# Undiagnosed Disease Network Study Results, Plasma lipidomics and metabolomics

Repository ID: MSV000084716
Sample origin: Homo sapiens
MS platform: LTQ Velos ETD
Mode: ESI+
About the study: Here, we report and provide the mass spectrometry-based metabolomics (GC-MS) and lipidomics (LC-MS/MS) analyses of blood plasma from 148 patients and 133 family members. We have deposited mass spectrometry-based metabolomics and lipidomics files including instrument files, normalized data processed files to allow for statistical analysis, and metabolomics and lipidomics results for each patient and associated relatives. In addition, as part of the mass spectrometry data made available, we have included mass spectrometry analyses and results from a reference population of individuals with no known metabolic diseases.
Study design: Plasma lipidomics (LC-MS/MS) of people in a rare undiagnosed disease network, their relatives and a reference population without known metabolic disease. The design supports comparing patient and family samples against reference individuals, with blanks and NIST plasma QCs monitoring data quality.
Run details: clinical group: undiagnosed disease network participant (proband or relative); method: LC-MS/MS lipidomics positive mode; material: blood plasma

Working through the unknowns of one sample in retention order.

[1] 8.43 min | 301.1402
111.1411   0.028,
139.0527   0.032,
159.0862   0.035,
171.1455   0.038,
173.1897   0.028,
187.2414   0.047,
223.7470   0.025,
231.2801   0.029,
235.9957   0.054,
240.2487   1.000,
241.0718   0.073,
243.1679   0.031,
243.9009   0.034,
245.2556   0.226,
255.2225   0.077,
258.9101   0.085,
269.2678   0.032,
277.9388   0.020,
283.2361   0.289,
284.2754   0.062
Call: Ion formula probably C16H22NaO4+. A better scan would help confirm this.

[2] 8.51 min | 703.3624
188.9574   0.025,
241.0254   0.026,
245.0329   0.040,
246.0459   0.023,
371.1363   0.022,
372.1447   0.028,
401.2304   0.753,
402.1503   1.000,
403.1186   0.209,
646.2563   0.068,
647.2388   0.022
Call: Ion formula probably C35H59O10P2+. The selected precursor is its M+2 isotope peak.

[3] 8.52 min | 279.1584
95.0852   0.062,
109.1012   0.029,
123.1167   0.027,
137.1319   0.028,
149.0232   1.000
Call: [M+H]+ of C16H22O4; a weak lead is Dibutyl phthalate, CCCCOC(=O)c1ccccc1C(=O)OCCCC or something close to it. Likely class: Benzene and substituted derivatives. (p = 0.52).
Annotated peaks: 149.0232 C8H5O3+ | 95.0852 C7H11+
Ranked candidates for C16H22O4 [M+H]+: Dibutyl phthalate, CCCCOC(=O)c1ccccc1C(=O)OCCCC 52% | Diisobutyl phthalate, CC(C)COC(=O)c1ccccc1C(=O)OCC(C)C 7% | MEHP, CCCCC(CC)COC(=O)c1ccccc1C(=O)O 5% | none of these 36%

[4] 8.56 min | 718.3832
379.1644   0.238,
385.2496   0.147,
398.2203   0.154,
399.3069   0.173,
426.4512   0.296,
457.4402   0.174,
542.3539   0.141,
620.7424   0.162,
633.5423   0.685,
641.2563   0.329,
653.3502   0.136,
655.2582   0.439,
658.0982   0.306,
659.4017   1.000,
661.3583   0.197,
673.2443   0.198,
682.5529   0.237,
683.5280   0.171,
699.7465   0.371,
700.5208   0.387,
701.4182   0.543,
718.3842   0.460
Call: Ion formula probably C35H62NO10P2+. Another ion of the same compound would help confirm this. Much of the strong signal is not assigned to this ion.

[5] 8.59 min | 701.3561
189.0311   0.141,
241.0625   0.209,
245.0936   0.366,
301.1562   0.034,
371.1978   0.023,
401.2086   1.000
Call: Ion formula probably C35H59O10P2+. (p = 0.75).
Annotated peaks: 401.2086 C20H34O6P+ | 245.0936 C11H18O4P+ | 241.0625 C11H14O4P+ | 189.0311 C7H10O4P+

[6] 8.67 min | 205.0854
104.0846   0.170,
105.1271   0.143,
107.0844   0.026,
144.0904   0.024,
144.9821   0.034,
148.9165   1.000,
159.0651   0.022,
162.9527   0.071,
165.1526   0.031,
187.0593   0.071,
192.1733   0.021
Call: Ion formula probably C12H13O3+. A better scan would help confirm this. Much of the strong signal is not assigned to this ion.

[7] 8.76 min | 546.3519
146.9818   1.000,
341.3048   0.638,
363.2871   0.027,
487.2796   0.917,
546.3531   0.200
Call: Likely the lipid LPC 18:0 (C26H54NO7P, [M+Na]+). (p = 0.74).
Annotated peaks: 546.3531 C26H54NNaO7P+ precursor | 487.2796 C23H45NaO7P+ (C3H9N lost) | 341.3048 C21H41O3+ | 146.9818 C2H5NaO4P+

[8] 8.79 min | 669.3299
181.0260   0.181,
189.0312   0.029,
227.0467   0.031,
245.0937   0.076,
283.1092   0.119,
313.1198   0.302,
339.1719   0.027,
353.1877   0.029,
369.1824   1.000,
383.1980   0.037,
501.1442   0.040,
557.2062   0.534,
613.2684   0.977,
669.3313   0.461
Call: Neutral losses: C4H8 to 613.2684. Formula candidates: C34H55O9P2+ (100% of fragment height). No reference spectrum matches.

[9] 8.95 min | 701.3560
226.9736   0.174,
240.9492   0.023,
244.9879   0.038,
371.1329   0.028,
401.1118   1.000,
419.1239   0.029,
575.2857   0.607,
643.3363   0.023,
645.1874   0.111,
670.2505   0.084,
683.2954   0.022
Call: Ion formula probably C35H59O10P2+. A better scan would help confirm this. (p = 0.70).
Annotated peaks: 401.1118 C14H27O9P2+

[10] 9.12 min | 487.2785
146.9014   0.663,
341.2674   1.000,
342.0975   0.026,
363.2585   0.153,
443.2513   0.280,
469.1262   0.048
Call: Likely formula C23H45O7P ([M+Na]+, ion C23H45NaO7P+). Likely class: Glycerophospholipids. A better scan would help confirm this. (p = 0.84).
Annotated peaks: 443.2513 C21H41NaO6P+ (C2H4O lost) | 341.2674 C20H37O4+
Ranked candidates for C23H45O7P [M+Na]+: CCCCCCCCCCCCCCCCCC(=O)OCC(O)COP1(=O)OCCO1 (in silico) 15% | none of these 85%

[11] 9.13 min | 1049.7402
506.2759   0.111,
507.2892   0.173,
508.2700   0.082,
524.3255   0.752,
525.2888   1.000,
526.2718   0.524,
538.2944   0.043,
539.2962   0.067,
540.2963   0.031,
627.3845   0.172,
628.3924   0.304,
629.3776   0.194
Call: Ion formula probably C52H109N2O14P2+. The selected precursor is its M+2 isotope peak.

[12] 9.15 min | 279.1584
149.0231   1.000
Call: [M+H]+ of C16H22O4; a weak lead is Dibutyl phthalate, CCCCOC(=O)c1ccccc1C(=O)OCCCC or something close to it. Likely class: Benzene and substituted derivatives. (p = 0.52).
Annotated peaks: 149.0231 C8H5O3+
Ranked candidates for C16H22O4 [M+H]+: Dibutyl phthalate, CCCCOC(=O)c1ccccc1C(=O)OCCCC 52% | Diisobutyl phthalate, CC(C)COC(=O)c1ccccc1C(=O)OCC(C)C 7% | MEHP, CCCCC(CC)COC(=O)c1ccccc1C(=O)O 5% | none of these 36%

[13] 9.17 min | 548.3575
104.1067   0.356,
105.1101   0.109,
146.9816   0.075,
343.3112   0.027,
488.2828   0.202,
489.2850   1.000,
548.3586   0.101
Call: Ion formula probably C26H54NNaO7P+. The selected precursor is its M+2 isotope peak.

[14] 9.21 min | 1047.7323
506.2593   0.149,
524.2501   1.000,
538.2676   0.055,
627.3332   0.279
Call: Ion formula probably C52H109N2O14P2+. A better scan would help confirm this. Much of the strong signal is not assigned to this ion.

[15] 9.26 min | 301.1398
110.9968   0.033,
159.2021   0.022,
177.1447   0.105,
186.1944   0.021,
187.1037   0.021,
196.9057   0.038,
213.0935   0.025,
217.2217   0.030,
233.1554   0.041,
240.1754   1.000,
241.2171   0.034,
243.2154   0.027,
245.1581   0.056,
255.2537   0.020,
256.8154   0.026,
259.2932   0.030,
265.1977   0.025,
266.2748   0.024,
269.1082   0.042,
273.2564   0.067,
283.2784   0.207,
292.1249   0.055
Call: Composition C16H22NaO4+; not identified further. Another ion of the same compound would help confirm this.

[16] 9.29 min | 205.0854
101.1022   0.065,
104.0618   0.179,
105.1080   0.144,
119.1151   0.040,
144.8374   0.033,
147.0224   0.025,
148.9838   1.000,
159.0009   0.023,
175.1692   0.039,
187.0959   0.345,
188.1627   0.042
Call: Ion formula probably C12H13O3+. A better scan would help confirm this. Much of the strong signal is not assigned to this ion.

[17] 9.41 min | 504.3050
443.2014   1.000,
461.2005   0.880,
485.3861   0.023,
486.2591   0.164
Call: Composition C23H48NNaO7P+; not identified further. A better scan would help confirm this. Much of the strong signal is not assigned to this ion.

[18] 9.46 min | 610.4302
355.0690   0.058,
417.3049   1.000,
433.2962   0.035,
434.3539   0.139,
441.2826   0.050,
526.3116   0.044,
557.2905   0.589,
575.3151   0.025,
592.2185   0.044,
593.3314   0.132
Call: Ion formula probably C34H60NO8+. A better scan would help confirm this.

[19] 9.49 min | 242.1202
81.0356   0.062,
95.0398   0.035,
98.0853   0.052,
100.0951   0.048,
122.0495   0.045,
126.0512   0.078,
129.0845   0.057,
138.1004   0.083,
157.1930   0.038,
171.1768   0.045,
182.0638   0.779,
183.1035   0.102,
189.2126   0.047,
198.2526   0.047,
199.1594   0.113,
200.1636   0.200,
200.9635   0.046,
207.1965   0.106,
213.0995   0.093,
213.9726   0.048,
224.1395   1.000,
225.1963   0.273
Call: Ion formula probably C12H20NO2S+. A better scan would help confirm this. Much of the strong signal is not assigned to this ion.

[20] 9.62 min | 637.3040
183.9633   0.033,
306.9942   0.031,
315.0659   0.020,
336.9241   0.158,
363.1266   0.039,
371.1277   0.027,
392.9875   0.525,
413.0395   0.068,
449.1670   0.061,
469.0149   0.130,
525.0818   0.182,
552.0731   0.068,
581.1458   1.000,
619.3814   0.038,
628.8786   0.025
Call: Ion formula probably C33H51O8P2+. A better scan would help confirm this.

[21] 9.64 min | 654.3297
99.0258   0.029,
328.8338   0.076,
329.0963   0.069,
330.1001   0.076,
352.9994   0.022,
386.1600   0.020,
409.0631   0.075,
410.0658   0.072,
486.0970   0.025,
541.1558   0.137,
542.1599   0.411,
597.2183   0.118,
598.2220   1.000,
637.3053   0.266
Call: Ion formula probably C33H54NO8P2+. This spectrum alone may not be enough to confirm it. Much of the strong signal is not assigned to this ion.

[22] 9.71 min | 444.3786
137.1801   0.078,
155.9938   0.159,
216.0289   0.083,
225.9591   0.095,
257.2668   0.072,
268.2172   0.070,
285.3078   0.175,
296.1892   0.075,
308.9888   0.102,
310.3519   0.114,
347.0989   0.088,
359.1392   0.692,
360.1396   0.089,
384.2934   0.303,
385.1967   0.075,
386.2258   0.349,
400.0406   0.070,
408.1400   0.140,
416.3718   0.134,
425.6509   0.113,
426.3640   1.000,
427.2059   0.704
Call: Likely siloxane background ion. A better scan would help confirm this. (p = 0.93)
